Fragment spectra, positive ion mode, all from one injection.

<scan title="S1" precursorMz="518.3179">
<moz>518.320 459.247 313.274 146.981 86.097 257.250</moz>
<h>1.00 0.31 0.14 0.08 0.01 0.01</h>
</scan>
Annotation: Mass differences fit C3H9N to 459.247. A weak lead: LPC 16:0, C24H50NO7P, [M+Na]+. (p = 0.64). Eluted at 93 s.

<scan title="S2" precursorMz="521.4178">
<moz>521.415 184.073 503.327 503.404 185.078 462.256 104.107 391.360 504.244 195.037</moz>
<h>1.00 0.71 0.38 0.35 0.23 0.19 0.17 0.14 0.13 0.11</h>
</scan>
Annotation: Small ions: 104.107 C5H14NO+. Possible markers: 104.107 (choline). Eluted at 99 s.

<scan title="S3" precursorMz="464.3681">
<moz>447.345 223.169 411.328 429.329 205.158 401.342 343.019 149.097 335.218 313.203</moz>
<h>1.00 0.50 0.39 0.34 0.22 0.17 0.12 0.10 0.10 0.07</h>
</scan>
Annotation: Mass differences fit NH3 to 447.345. C28H50NO4+; most likely C28H46O4 as [M+NH4]+. No structure assigned. (p = 0.74). Eluted at 113 s.

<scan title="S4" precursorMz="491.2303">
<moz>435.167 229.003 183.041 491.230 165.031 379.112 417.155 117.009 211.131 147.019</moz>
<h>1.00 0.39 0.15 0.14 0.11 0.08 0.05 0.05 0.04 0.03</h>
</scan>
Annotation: Tentative composition C23H41O7P2+. (p = 0.59). Eluted at 113 s.

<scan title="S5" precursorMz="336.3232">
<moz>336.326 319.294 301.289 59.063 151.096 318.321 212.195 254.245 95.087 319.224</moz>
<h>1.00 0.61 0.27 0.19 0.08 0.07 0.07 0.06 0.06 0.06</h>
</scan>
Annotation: Mass differences fit H2O + NH3 to 301.289. Tentative composition C22H42NO+. This scan alone may not settle the call. Eluted at 116 s.

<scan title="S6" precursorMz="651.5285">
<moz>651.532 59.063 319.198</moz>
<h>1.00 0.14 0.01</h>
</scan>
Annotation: Ion formula C38H71N2O6+; adduct and structure open. This ion alone may not settle the call. Eluted at 120 s.

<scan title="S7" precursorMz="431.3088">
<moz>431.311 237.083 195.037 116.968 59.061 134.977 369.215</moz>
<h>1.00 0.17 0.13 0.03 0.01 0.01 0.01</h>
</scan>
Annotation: Tentative composition C25H44NaO4+. This ion alone may not settle the call. Eluted at 121 s.

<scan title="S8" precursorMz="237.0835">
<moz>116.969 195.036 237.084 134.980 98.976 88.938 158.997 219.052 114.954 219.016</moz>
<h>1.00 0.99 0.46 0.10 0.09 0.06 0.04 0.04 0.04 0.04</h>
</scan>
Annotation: Reads as calcium adduct ion (CaC8H21O3S+). (p = 0.93). Eluted at 123 s.

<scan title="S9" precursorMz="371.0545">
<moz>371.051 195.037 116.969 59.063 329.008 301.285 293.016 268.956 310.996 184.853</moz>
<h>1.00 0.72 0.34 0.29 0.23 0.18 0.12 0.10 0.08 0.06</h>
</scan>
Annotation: Reads as metal adduct ion. This scan alone may not settle the call. (p = 0.72). Eluted at 123 s.

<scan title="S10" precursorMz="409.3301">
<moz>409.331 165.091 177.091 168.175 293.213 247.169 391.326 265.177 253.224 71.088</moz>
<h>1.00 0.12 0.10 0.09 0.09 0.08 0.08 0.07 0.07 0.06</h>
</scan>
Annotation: Tentative composition C25H45O4+. This scan alone may not settle the call. Eluted at 124 s.

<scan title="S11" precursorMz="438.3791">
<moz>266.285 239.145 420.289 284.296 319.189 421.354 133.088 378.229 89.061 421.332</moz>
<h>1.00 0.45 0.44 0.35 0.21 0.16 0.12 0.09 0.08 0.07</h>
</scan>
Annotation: Ion formula C23H52NO6+; adduct and structure open. This scan alone may not settle the call. Eluted at 124 s.

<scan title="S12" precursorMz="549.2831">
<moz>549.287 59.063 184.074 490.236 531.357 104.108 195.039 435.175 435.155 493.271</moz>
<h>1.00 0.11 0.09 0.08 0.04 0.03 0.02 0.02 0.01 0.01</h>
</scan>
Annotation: Small ions: 104.108 C5H14NO+. Possible markers: 104.108 (choline). Eluted at 125 s.

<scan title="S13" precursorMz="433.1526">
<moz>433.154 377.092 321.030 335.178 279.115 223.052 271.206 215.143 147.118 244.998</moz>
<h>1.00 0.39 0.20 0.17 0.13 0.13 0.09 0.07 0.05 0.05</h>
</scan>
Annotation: Mass differences fit C4H8 to 377.092, H3PO4 to 335.178. Small ions: 147.118 C11H15+. Eluted at 131 s.

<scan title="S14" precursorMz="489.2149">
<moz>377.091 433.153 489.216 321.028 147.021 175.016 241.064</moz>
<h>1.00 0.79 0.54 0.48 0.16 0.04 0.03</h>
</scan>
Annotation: Tentative composition C23H39O7P2+. This ion alone may not settle the call. (p = 0.79). Eluted at 131 s.

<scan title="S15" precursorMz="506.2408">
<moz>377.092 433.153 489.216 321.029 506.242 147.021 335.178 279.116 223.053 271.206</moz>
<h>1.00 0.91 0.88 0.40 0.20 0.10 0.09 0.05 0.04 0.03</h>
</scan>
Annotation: C23H42NO7P2+; most likely C23H38O7P2 as [M+NH4]+. No structure assigned. (p = 0.81). Eluted at 132 s.
Candidates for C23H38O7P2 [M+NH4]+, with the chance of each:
0.18 CC(C)(C)c1cc(C(C)(C)C)c(OP2OCC3(CO2)COP(=O)(O)OC3)c(C(C)(C)C)c1 (in silico)
0.82 not listed

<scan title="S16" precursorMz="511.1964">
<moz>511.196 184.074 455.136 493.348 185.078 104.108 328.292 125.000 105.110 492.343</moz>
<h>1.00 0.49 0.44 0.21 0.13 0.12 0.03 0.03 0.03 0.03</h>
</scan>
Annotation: Mass differences fit C4H8 to 455.136. Small ions: 104.108 C5H14NO+. Possible markers: 104.108 (choline). Eluted at 132 s.

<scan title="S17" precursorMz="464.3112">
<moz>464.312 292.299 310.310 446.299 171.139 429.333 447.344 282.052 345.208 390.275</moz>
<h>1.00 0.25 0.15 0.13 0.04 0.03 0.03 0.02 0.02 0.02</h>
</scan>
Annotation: Likely the lipid LPE O-18:2 (C23H46NO6P, [M+H]+). (p = 0.83). Eluted at 134 s.

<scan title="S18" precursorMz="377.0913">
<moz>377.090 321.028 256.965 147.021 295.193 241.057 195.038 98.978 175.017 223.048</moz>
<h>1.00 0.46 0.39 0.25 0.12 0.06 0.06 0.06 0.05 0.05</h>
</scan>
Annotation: Reads as iron adduct ion (FeC17H23NO5+). (p = 0.82). Eluted at 136 s.

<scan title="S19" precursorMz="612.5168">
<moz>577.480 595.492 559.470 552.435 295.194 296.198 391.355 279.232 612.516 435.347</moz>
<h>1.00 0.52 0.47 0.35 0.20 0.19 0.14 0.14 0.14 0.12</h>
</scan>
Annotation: C36H70NO6+; most likely C36H66O6 as [M+NH4]+. No structure assigned. (p = 0.83). Eluted at 137 s.

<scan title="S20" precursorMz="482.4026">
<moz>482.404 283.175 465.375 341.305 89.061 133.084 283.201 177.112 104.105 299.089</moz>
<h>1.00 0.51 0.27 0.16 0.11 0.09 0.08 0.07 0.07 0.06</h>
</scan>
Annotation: Ion formula C25H56NO7+; adduct and structure open. This scan alone may not settle the call. Eluted at 139 s.

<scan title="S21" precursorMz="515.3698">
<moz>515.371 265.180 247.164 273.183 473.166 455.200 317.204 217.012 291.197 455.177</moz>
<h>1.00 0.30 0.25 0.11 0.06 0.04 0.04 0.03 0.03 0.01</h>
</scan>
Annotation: Tentative composition C30H52NaO5+. This scan alone may not settle the call. (p = 0.72). Eluted at 142 s.

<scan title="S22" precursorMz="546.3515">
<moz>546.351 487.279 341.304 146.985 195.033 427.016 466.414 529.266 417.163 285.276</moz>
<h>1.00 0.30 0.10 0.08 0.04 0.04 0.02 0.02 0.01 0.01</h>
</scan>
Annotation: Likely the lipid LPC 18:0 (C26H54NO7P, [M+Na]+). (p = 0.72). Eluted at 142 s.

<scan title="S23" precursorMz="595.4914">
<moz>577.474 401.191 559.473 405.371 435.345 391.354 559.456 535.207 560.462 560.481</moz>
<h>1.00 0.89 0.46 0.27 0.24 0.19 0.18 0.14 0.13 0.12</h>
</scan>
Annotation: Mass differences fit 2 H2O to 559.473. Ion formula C36H67O6+; adduct and structure open. This scan alone may not settle the call. Eluted at 143 s.

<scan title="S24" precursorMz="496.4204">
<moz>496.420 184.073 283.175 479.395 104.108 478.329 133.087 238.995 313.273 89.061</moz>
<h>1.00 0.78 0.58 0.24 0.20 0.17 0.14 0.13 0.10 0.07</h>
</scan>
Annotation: Small ions: 104.108 C5H14NO+, 89.061 C4H9O2+. Possible markers: 104.108 (choline). Eluted at 144 s.

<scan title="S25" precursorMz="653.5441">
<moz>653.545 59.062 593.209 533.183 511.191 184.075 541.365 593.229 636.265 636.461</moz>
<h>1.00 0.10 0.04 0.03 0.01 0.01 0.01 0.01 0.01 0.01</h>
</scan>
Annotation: Tentative composition C38H73N2O6+. This ion alone may not settle the call. Eluted at 145 s.

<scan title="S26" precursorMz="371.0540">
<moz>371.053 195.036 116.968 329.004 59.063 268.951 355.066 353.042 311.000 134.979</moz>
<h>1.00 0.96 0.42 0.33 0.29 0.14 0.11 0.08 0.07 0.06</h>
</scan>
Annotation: Reads as metal adduct ion. (p = 0.78). Eluted at 147 s.

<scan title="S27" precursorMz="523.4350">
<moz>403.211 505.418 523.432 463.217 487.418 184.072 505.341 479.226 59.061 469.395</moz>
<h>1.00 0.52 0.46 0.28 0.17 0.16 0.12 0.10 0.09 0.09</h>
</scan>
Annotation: Mass differences fit 2 H2O to 487.418. Small ions: 59.061 C2H7N2+. Eluted at 148 s.

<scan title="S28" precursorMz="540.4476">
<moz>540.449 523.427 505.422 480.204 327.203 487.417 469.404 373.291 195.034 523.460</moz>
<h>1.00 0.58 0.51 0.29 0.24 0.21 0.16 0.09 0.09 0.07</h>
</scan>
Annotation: Mass differences fit NH3 to 523.427. Tentative composition C28H62NO8+. This scan alone may not settle the call. Eluted at 148 s.

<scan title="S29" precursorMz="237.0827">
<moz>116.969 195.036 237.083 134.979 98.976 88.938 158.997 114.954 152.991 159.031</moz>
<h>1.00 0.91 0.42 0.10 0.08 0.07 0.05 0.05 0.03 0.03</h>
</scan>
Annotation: Reads as calcium adduct ion (CaC8H21O3S+). (p = 0.93). Eluted at 149 s.

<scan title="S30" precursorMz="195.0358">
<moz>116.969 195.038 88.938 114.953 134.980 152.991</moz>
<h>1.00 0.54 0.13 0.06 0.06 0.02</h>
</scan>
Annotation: Reads as inorganic or metal-containing ion. (p = 0.80). Eluted at 151 s.

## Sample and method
Organism or sample type: Homo sapiens
Sample metadata: material: fasted plasma; clinical group: healthy control; method: positive mode QTOF
Dataset: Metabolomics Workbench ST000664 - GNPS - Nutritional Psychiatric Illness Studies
